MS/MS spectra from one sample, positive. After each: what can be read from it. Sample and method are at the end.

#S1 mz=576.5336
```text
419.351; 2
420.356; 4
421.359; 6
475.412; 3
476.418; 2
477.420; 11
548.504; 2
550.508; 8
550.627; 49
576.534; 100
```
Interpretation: Ion formula probably C37H70NO3+. This scan alone may not settle the call. Retention time: 492 s.

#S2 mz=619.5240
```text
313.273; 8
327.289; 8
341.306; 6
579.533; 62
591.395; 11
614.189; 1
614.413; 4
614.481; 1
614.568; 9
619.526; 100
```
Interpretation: Ion formula probably C37H72NaO5+. Retention time: 508 s.
Annotated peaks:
  313.273 = C19H37O3+
  327.289 = C20H39O3+
  341.306 = C21H41O3+
  619.526 = C37H72NaO5+ precursor

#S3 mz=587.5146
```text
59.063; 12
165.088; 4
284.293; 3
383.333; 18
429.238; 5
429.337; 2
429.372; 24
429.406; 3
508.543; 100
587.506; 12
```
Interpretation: Ion formula probably C37H67N2O3+. This ion alone may not settle the call. Some main peaks are unassigned, so the spectrum may be mixed. Retention time: 507 s.

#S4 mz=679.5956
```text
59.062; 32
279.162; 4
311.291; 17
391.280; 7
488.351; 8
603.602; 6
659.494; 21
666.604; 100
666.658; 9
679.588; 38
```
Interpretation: Likely inorganic or metal-containing ion. This scan alone may not settle the call. Estimated probability 0.78. Retention time: 489 s.

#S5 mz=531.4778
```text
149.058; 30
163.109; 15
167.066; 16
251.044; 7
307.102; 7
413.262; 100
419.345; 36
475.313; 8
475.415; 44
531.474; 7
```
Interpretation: Ion formula probably C35H63O3+. This scan alone may not settle the call. Some main peaks are unassigned, so the spectrum may be mixed. Retention time: 493 s.

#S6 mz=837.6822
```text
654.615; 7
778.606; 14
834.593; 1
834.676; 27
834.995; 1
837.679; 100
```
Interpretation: Ion formula C47H95N2NaO6P+; adduct and structure open. Retention time: 503 s.

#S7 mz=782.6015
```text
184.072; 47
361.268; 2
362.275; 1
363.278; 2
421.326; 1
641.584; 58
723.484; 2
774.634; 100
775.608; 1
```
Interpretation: Ion formula probably C45H85NO7P+. Estimated probability 0.56. Retention time: 470 s.
Annotated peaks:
  184.072 = C5H15NO4P+
  641.584 = C43H77O3+

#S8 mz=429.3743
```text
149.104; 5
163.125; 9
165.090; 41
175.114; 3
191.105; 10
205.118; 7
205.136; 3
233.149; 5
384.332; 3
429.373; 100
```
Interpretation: Ion formula probably C29H49O2+. Estimated probability 0.73. Retention time: 481 s.
Annotated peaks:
  165.090 = C10H13O2+
  191.105 = C12H15O2+
  429.373 = C29H49O2+ precursor

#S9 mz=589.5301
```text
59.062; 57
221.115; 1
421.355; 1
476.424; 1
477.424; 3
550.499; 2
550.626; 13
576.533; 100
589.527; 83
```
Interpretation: Ion formula C37H69N2O3+; adduct and structure open. This ion alone may not settle the call. Some main peaks are unassigned, so the spectrum may be mixed. Retention time: 492 s.

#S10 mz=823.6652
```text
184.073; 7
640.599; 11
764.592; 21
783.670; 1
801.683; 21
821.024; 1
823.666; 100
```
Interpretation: Ion formula probably C46H93N2NaO6P+. Estimated probability 0.86. Retention time: 490 s.
Annotated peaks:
  764.592 = C43H84NNaO6P+
  823.666 = C46H93N2NaO6P+ precursor

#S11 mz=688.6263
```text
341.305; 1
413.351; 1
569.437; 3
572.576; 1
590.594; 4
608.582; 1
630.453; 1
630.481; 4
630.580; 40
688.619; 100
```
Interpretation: Likely the lipid Cer 42:1;O3 (C42H83NO4, [M+Na]+). This ion alone may not settle the call. Estimated probability 0.74. Retention time: 497 s.

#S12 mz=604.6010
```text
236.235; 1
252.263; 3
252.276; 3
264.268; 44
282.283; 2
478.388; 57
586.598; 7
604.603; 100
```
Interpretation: Ion formula probably C40H78NO2+. Retention time: 512 s.

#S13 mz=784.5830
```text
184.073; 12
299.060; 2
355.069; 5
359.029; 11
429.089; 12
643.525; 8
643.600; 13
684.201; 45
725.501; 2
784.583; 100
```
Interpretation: Ion formula probably C44H83NO8P+. Retention time: 487 s.

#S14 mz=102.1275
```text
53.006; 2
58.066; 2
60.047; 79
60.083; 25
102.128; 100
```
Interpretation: Ion formula probably C6H16N+. Retention time: 501 s.

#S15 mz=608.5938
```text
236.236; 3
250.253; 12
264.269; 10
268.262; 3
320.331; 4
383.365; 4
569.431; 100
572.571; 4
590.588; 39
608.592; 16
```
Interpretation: Ion formula probably C39H78NO3+. This scan alone may not settle the call. Some main peaks are unassigned, so the spectrum may be mixed. Retention time: 496 s.

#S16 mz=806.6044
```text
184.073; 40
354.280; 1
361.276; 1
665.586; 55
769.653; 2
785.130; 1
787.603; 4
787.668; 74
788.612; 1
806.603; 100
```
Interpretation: Ion formula probably C47H85NO7P+. This scan alone may not settle the call. Estimated probability 0.70. Retention time: 470 s.
Annotated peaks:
  184.073 = C5H15NO4P+
  665.586 = C45H77O3+
  806.603 = C47H85NO7P+ precursor

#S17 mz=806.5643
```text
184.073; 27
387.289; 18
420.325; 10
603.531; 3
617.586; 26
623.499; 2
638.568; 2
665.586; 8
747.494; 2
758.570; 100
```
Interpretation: Ion formula probably C46H81NO8P+. Retention time: 485 s.

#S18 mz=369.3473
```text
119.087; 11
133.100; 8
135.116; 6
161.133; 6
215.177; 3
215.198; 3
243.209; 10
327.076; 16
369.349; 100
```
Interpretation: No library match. Formula: undetermined. By mass alone: 161.133 C12H17+, 135.116 C10H15+. Retention time: 483 s.

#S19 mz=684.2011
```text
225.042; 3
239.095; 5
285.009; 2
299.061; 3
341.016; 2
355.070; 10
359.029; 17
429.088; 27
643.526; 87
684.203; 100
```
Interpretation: Likely siloxane background ion. Estimated probability 0.95. Retention time: 486 s.

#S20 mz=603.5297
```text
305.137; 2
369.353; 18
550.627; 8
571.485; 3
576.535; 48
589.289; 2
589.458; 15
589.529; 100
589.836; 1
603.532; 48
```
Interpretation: Likely inorganic or metal-containing ion. Estimated probability 0.80. Retention time: 492 s.

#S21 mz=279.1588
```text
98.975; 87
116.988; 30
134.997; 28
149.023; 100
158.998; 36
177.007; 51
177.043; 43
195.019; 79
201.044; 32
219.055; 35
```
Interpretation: Likely formula C16H22O4 ([M+H]+, ion C16H23O4+). Some main peaks are unassigned, so the spectrum may be mixed. Retention time: 496 s.

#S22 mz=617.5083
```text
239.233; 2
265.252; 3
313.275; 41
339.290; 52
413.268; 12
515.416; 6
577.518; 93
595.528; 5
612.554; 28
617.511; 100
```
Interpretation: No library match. Formula candidates: C34H69N2O7+, score 0.10. Retention time: 483 s.

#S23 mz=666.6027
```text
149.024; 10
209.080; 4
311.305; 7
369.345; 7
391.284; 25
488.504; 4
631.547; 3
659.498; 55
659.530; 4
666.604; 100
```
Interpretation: Ion formula C41H80NO5+; adduct and structure open. This scan alone may not settle the call. Retention time: 489 s.

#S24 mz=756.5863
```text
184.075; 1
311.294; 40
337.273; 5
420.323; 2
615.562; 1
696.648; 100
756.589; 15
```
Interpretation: Ion formula C43H83NO7P+; adduct and structure open. This scan alone may not settle the call. Some main peaks are unassigned, so the spectrum may be mixed. Retention time: 476 s.

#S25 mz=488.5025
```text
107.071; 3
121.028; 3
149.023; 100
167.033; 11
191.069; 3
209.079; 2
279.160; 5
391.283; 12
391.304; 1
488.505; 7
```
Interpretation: Ion formula C30H66NO3+; adduct and structure open. This scan alone may not settle the call. Retention time: 488 s.

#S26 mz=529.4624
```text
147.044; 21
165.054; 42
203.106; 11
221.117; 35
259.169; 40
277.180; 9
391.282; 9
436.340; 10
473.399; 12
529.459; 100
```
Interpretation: [M+H]+ of C35H60O3; a weak lead is CCCCCCCCCCCCCCCCCCOC(=O)C=Cc1cc(C(C)(C)C)c(O)c(C(C)(C)C)c1 or something close to it. Estimated probability 0.66. Retention time: 502 s.
Possible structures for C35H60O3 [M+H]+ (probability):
  CCCCCCCCCCCCCCCCCCOC(=O)C=Cc1cc(C(C)(C)C)c(O)c(C(C)(C)C)c1 66%
  not listed 34%
Annotated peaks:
  147.044 = C9H7O2+
  165.054 = C9H9O3+
  203.106 = C13H15O2+
  221.117 = C13H17O3+
  259.169 = C17H23O2+
  277.180 = C17H25O3+
  473.399 = C31H53O3+
  529.459 = C35H61O3+ precursor

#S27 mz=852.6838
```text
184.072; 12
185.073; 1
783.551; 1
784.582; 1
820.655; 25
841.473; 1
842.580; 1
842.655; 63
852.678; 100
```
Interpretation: Ion formula probably C50H95NO7P+. This scan alone may not settle the call. Retention time: 495 s.

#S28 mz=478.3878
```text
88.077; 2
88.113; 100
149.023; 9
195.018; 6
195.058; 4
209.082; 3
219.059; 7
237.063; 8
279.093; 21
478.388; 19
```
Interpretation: Ion formula probably C29H52NO4+. Likely class: Steroids and steroid derivatives. This scan alone may not settle the call. Estimated probability 0.82. Retention time: 496 s.
Annotated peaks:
  88.113 = C5H14N+
  149.023 = C8H5O3+
  478.388 = C29H52NO4+ precursor

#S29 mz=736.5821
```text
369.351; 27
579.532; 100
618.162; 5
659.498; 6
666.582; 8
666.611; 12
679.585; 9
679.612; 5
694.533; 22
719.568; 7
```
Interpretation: Ion formula probably C47H78NO5+. This scan alone may not settle the call. Estimated probability 0.62. Retention time: 489 s.
Annotated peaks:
  369.351 = C27H45+
  579.532 = C37H71O4+
  659.498 = C44H67O4+
  666.582 = C44H76NO3+

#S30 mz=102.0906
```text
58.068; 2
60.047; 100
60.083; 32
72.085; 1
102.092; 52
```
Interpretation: Ion formula probably C5H12NO+. Retention time: 480 s.

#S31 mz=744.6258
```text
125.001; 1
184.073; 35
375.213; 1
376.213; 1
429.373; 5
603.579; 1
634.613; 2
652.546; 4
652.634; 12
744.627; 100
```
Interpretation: Ion formula probably C43H87NO6P+. Estimated probability 0.77. Retention time: 481 s.
Possible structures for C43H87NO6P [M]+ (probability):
  CCCCCCCCCCCCCCCCCC(=O)C(COP(=O)(O)OCC[N+](C)(C)C)C(=O)CCCCCCCCCCCCCCCCC 11%
  not listed 89%
Annotated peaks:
  184.073 = C5H15NO4P+
  634.613 = C41H80NO3+
  744.627 = C43H87NO6P+ precursor

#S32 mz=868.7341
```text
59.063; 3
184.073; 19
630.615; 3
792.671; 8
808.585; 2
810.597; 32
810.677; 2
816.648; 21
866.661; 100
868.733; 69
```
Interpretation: Ion formula probably C55H98NO6+. This scan alone may not settle the call. Some main peaks are unassigned, so the spectrum may be mixed. Retention time: 477 s.

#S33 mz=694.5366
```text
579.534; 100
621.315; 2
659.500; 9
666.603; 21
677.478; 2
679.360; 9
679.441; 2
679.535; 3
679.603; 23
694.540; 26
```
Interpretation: Ion formula C37H77NO8P+; adduct and structure open. Retention time: 489 s.

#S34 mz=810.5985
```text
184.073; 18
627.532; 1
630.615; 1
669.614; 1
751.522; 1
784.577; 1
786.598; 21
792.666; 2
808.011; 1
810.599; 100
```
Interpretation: Ion formula C46H85NO8P+; adduct and structure open. Retention time: 487 s.

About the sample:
Source: Mus musculus
Study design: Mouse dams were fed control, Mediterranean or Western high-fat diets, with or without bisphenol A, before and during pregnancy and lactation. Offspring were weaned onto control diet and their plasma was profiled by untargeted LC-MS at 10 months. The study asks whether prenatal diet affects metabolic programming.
Sample: material: plasma; treatment: maternal control diet plus BPA; time: 10 months
Dataset: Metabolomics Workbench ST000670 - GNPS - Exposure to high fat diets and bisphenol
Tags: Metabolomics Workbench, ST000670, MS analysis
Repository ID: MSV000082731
